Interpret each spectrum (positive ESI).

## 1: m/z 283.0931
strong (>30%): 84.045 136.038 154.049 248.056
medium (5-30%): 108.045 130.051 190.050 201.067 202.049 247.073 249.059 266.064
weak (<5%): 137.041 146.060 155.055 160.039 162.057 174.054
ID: Tentatively NC(CCC(=O)Nc1ccc(O)c(C(=O)O)c1)C(=O)O (C12H14N2O6, [M+H]+). Class: Carboxylic acids and derivatives. (p = 0.56). RT = 0.5 min.
Assigned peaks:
  84.045 C4H6NO+ (loss of C8H9NO5)
  108.045 C6H6NO+ (loss of C6H9NO5)
  136.038 C7H6NO2+ (loss of C5H9NO4)
  146.060 C9H8NO+ (loss of C3H7NO5)
  154.049 C7H8NO3+ (loss of C5H7NO3)
  160.039 C9H6NO2+ (loss of C3H9NO4)
  174.054 C10H8NO2+ (loss of C2H7NO4)
  190.050 C10H8NO3+ (loss of C2H7NO3)
  201.067 C11H9N2O2+ (loss of CH6O4)
  202.049 C11H8NO3+ (loss of CH7NO3)
  247.073 C12H11N2O4+ (loss of 2 H2O)
  248.056 C12H10NO5+ (loss of H2O + NH3)
  266.064 C12H12NO6+ (loss of NH3)
Ranked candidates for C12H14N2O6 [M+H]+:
  NC(CCC(=O)Nc1ccc(O)c(C(=O)O)c1)C(=O)O 56%
  Nc1ccc(O)c(C(=O)O)c1C(=O)CCC(N)C(=O)O 4%
  other 40%

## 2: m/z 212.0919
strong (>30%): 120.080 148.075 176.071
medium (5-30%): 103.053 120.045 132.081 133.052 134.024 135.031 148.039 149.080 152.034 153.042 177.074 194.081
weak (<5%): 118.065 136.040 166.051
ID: [M+H]+ of C10H13NO4; a weak lead is CC(O)CNc1c(O)cccc1C(=O)O or something close to it. (p = 0.59). RT = 0.5 min.
Assigned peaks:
  103.053 C8H7+ (loss of C2H7NO4)
  120.045 C7H6NO+ (loss of C3H8O3)
  120.080 C8H10N+ (loss of C2H4O4)
  132.081 C9H10N+ (loss of CH4O4)
  134.024 C7H4NO2+ (loss of C3H10O2)
  148.039 C8H6NO2+ (loss of C2H8O2)
  148.075 C9H10NO+ (loss of CH2O2 + H2O)
  152.034 C7H6NO3+ (loss of C3H8O)
  166.051 C8H8NO3+ (loss of C2H6O)
  176.071 C10H10NO2+ (loss of 2 H2O)
  194.081 C10H12NO3+ (loss of H2O)
Ranked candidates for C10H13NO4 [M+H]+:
  CC(O)CNc1cc(C(=O)O)ccc1O 17%
  CC(O)CNc1c(O)cccc1C(=O)O 10%
  CC(O)CNc1ccc(O)c(C(=O)O)c1 (in silico) 7%
  other 66%

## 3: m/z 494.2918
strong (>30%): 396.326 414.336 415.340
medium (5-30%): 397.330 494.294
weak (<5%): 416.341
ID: Likely formula C27H43NO5S ([M+H]+, ion C27H44NO5S+). (p = 0.81). RT = 4.2 min.
Assigned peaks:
  396.326 C27H42NO+ (loss of H2O4S)
  414.336 C27H44NO2+ (loss of SO3)
  494.294 C27H44NO5S+ precursor

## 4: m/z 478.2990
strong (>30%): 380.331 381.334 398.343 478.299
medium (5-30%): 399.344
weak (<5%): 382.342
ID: Best ion formula, uncertain: C27H44NO4S+. Class: Steroids and steroid derivatives. (p = 0.63). RT = 4.4 min.
Assigned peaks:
  380.331 C27H42N+ (loss of H2O4S)
  398.343 C27H44NO+ (loss of SO3)
  478.299 C27H44NO4S+ precursor

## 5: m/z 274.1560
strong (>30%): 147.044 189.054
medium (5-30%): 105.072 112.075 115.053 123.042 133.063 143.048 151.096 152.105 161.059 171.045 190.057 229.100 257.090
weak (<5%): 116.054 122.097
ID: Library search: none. Formula candidates: C15H20N3O2+ 0.62. If right, neutral C15H19N3O2, [M+H]+. Under C15H20N3O2+: fragment formulas: 171.045 C11H7O2+, 161.059 C10H9O2+, 147.044 C9H7O2+, 143.048 C10H7O+, 122.097 C8H12N+, 115.053 C9H7+, 112.075 C6H10NO+. RT = 4.3 min

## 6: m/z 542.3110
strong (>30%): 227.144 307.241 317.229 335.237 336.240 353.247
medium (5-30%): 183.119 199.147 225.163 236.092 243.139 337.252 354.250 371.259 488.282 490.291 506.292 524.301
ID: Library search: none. Formula candidates: C31H44NO7+ 0.82; C26H49NNaO7S+ 0.13. Under C31H44NO7+: assigned ions: 524.301 C31H42NO6+, 506.292 C31H40NO5+, 488.282 C31H38NO4+, 371.259 C24H35O3+, 353.247 C24H33O2+, 337.252 C24H33O+, 335.237 C24H31O+, 317.229 C24H29+, 307.241 C23H31+, 243.139 C16H19O2+, 236.092 C12H14NO4+, 227.144 C16H19O+, 225.163 C17H21+, 199.147 C15H19+. Losses from the precursor: H2O to 524.301, 2 H2O to 506.292, 3 H2O to 488.282. RT = 5.1 min

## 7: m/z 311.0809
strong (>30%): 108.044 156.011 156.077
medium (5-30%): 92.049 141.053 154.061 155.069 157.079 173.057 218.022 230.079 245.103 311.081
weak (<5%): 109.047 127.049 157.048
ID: Likely Sulfadimethoxine, COc1cc(NS(=O)(=O)c2ccc(N)cc2)nc(OC)n1 (C12H14N4O4S, [M+H]+). (p = 0.79). RT = 3.9 min.
Assigned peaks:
  92.049 C6H6N+ (piece *c1ccc(N)cc1)
  108.044 C6H6NO+
  154.061 C6H8N3O2+ (piece *Nc1cc(OC)nc(OC)n1)
  156.011 C6H6NO2S+ (piece *S(=O)(=O)c1ccc(N)cc1)
  156.077 C6H10N3O2+ (piece *Nc1cc(OC)nc(OC)n1)
  173.057 C6H9N2O4+ (loss of C6H6N2S)
  218.022 C6H8N3O4S+ (piece *S(=O)(=O)Nc1cc(OC)nc(OC)n1)
  245.103 C12H13N4O2+ (loss of H2O2S)
  311.081 C12H15N4O4S+ precursor
Ranked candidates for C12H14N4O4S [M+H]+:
  Sulfadimethoxine, COc1cc(NS(=O)(=O)c2ccc(N)cc2)nc(OC)n1 79%
  sulphamoprine, COc1cc(OC)nc(NS(=O)(=O)c2ccc(N)cc2)n1 9%
  Sulfadoxine, COc1ncnc(NS(=O)(=O)c2ccc(N)cc2)c1OC 5%
  other 7%

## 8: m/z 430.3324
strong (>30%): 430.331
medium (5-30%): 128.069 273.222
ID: Ion formula C27H44NO3+; adduct and structure open. This scan alone may not settle the call. (p = 0.93). RT = 4.2 min.
Assigned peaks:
  128.069 C6H10NO2+
  273.222 C19H29O+ (loss of C8H15NO2)
  430.331 C27H44NO3+ precursor

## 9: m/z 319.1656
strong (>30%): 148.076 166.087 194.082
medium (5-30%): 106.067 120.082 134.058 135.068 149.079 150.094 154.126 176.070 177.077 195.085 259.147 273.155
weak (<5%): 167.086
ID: Likely formula C17H22N2O4 ([M+H]+, ion C17H23N2O4+). (p = 0.88). RT = 3.8 min.
Assigned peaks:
  120.082 C8H10N+ (loss of C9H13NO4)
  148.076 C9H10NO+ (loss of C8H13NO3)
  166.087 C9H12NO2+ (loss of C8H11NO2)
  167.086 C13H11+ (loss of C4H12N2O4)
  176.070 C10H10NO2+ (loss of C7H13NO2)
  194.082 C10H12NO3+ (loss of C7H11NO)

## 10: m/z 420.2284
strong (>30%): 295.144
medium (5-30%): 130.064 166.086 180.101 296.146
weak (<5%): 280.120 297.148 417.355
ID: Best ion formula, uncertain: C25H30N3O3+. (p = 0.61). RT = 5.0 min.
Assigned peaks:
  130.064 C9H8N+
  166.086 C9H12NO2+
  180.101 C10H14NO2+
  295.144 C18H19N2O2+ (loss of C7H11NO)

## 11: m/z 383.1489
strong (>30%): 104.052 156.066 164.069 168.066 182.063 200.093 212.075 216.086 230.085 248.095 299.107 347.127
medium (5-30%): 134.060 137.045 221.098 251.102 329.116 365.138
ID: Best ion formula, uncertain: C15H23N6O4S+. This spectrum alone may not be enough to confirm it. (p = 0.56). RT = 0.4 min.
Assigned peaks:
  104.052 C4H10NS+
  134.060 C8H8NO+
  137.045 C5H5N4O+
  156.066 C7H10NO3+
  168.066 C8H10NO3+
  182.063 C9H12NOS+
  212.075 C10H14NO2S+ (loss of C5H9N5O2)
  230.085 C10H16NO3S+ (loss of C5H7N5O)
  329.116 C15H17N6OS+ (loss of 3 H2O)
  347.127 C15H19N6O2S+ (loss of 2 H2O)
  365.138 C15H21N6O3S+ (loss of H2O)
Ranked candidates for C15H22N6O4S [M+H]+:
  CC(=O)NCCCSCC1OC(n2cnc3c(N)ncnc32)C(O)C1O (in silico) 12%
  other 88%

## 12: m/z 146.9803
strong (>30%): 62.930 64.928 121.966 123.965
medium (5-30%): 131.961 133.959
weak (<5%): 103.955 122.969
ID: Likely inorganic or metal-containing ion. (p = 0.80). RT = 12.2 min

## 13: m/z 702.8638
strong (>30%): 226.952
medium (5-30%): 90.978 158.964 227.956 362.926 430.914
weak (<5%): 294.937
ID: Probably not a sample metabolite as such: salt cluster ion, C7H14O21P2Na9+. This scan alone may not settle the call. (p = 0.69). RT = 12.2 min

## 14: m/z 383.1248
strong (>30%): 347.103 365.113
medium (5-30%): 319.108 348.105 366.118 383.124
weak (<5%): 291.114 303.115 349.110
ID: Best ion formula, uncertain: C20H19N2O6+. (p = 0.66). RT = 3.4 min.
Assigned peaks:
  319.108 C19H15N2O3+ (loss of CH2O2 + H2O)
  347.103 C20H15N2O4+ (loss of 2 H2O)
  365.113 C20H17N2O5+ (loss of H2O)
  383.124 C20H19N2O6+ precursor

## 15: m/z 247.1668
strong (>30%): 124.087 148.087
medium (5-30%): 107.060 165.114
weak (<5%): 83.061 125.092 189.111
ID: Best ion formula, uncertain: C12H19N6+. (p = 0.74). RT = 12.2 min.
Assigned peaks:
  83.061 C4H7N2+ (loss of C8H12N4)
  107.060 C6H7N2+ (loss of C6H12N4)
  124.087 C6H10N3+ (loss of C6H9N3)
  148.087 C8H10N3+ (loss of C4H9N3)
  165.114 C8H13N4+ (loss of C4H6N2)

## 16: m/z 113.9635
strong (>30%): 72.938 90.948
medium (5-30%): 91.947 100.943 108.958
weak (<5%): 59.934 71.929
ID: Likely inorganic or metal-containing ion. (p = 0.80). RT = 12.4 min

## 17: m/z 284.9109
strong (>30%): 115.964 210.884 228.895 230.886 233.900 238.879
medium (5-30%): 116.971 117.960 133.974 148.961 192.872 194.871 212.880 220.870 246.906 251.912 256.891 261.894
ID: Likely inorganic or metal-containing ion. (p = 0.80). RT = 11.1 min

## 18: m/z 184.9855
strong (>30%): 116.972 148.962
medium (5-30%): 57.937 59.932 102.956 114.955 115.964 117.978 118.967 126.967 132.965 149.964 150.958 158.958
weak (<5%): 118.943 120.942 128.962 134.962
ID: Likely inorganic or metal-containing ion. (p = 0.80). RT = 12.2 min

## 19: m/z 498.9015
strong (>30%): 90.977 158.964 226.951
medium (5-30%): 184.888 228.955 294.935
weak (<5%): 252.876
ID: Probably not a sample metabolite as such: salt cluster ion, C7H3O10F6Na6+. (p = 0.96). RT = 12.2 min

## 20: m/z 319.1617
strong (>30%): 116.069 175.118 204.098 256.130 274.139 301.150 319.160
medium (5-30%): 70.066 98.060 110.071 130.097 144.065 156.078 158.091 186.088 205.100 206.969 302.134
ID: Likely formula C12H22N4O6 ([M+H]+, ion C12H23N4O6+). Class: Carboxylic acids and derivatives. (p = 0.86). RT = 0.2 min.
Assigned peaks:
  70.066 C4H8N+
  98.060 C5H8NO+
  110.071 C5H8N3+
  130.097 C5H12N3O+ (loss of C7H11NO5)
  144.065 C6H10NO3+ (loss of C6H13N3O3)
  158.091 C6H12N3O2+ (loss of C6H11NO4)
  175.118 C6H15N4O2+ (loss of C6H8O4)
  186.088 C7H12N3O3+ (loss of C5H11NO3)
  204.098 C7H14N3O4+ (loss of C5H9NO2)
  256.130 C11H18N3O4+ (loss of CH5NO2)
  274.139 C11H20N3O5+ (loss of CH3NO)
  301.150 C12H21N4O5+ (loss of H2O)
  302.134 C12H20N3O6+ (loss of NH3)
  319.160 C12H23N4O6+ precursor
Ranked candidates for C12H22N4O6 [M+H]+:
  Imidazolone A, NC(CCCN=C1NC(=O)C(CC(O)C(O)CO)N1)C(=O)O 42%
  NC1=NC(CC(O)C(O)CO)C(=O)N1CCCC(N)C(=O)O 13%
  N=C1NC(=O)C(CC(O)C(O)CO)N1CCCC(N)C(=O)O 5%
  CC1(O)NC(=NCCCC(N)C(=O)O)NC(C)(C(=O)O)C1O 5%
  other 35%

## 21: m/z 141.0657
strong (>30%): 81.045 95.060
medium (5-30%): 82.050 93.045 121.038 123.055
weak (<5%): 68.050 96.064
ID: Likely imidazole propionate, O=C(O)CCc1c[nH]cn1 (C6H8N2O2, [M+H]+). Class: Azoles. (p = 0.71). RT = 0.3 min.
Assigned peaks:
  81.045 C4H5N2+ (piece *Cc1c[nH]cn1)
  93.045 C5H5N2+ (loss of CH4O2)
  95.060 C5H7N2+ (loss of CH2O2)
  123.055 C6H7N2O+ (loss of H2O)
Ranked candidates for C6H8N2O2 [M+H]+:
  imidazole propionate, O=C(O)CCc1c[nH]cn1 71%
  other 29%

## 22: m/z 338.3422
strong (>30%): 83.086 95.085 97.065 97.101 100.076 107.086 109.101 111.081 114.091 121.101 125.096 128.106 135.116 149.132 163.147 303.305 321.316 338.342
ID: Likely formula C22H43NO ([M+H]+, ion C22H44NO+). Class: Fatty Acyls. This scan alone may not settle the call. (p = 0.91). RT = 9.2 min.
Assigned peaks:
  83.086 C6H11+
  95.085 C7H11+
  97.065 C6H9O+
  97.101 C7H13+
  100.076 C5H10NO+
  107.086 C8H11+
  109.101 C8H13+
  111.081 C7H11O+
  114.091 C6H12NO+
  121.101 C9H13+
  125.096 C8H13O+
  128.106 C7H14NO+
  135.116 C10H15+
  149.132 C11H17+ (loss of C11H27NO)
  163.147 C12H19+ (loss of C10H25NO)
  303.305 C22H39+ (loss of H2O + NH3)
  321.316 C22H41O+ (loss of NH3)
  338.342 C22H44NO+ precursor

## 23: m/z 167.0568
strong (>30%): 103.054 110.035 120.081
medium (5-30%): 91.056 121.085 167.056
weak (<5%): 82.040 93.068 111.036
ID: Ion formula C6H7N4O2+; adduct and structure open. Much of the strong signal is not assigned to this ion. RT = 0.5 min

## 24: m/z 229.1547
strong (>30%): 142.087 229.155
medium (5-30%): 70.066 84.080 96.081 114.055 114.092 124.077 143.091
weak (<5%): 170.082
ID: Tentatively Tmap, CC(C(=O)N1CCCC1C(=O)[O-])[N+](C)(C)C (C11H21N2O3, [M]+). (p = 0.68). RT = 0.3 min.
Assigned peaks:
  70.066 C4H8N+ (loss of C7H13NO3)
  84.080 C5H10N+ (loss of C6H11NO3)
  96.081 C6H10N+ (loss of C5H11NO3)
  114.055 C5H8NO2+ (loss of C6H13NO)
  114.092 C6H12NO+ (loss of C5H9NO2)
  124.077 C7H10NO+ (loss of C4H11NO2)
  142.087 C7H12NO2+ (loss of C4H9NO)
  229.155 C11H21N2O3+ precursor
Ranked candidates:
  Tmap, CC(C(=O)N1CCCC1C(=O)[O-])[N+](C)(C)C as [M]+ 68%
  C[N+](C)(C)CCC(=O)N1CCCC1C(=O)O as [M]+ (in silico) 3%
  other 29%

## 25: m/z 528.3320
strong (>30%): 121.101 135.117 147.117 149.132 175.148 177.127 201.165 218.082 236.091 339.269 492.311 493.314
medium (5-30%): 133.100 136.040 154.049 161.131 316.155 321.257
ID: [M+H]+ of C31H45NO6; a weak lead is CC(CCC(=O)Nc1ccc(O)c(C(=O)O)c1)C1CCC2C3C(O)CC4CC(O)CCC4(C)C3CCC12C or something close to it. Class: Steroids and steroid derivatives. (p = 0.51). RT = 5.4 min.
Assigned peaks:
  121.101 C9H13+
  133.100 C10H13+
  135.117 C10H15+
  136.040 C7H6NO2+
  147.117 C11H15+
  149.132 C11H17+
  154.049 C7H8NO3+
  175.148 C13H19+
  177.127 C12H17O+
  201.165 C15H21+
  218.082 C12H12NO3+
  236.091 C12H14NO4+
  316.155 C18H22NO4+
  321.257 C24H33+
  339.269 C24H35O+ (loss of C7H11NO5)
  492.311 C31H42NO4+ (loss of 2 H2O)
Ranked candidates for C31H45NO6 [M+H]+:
  CC(CCC(=O)Nc1ccc(O)c(C(=O)O)c1)C1CCC2C3C(O)CC4CC(O)CCC4(C)C3CCC12C 38%
  other 62%

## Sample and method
Organism or sample type: Homo sapiens
MS platform: impact
Sample: treatment: surgery (ileocolonic resection or colectomy); material: feces; clinical group: ulcerative colitis
Dataset: SEED Grants - IBD Fecal
MassIVE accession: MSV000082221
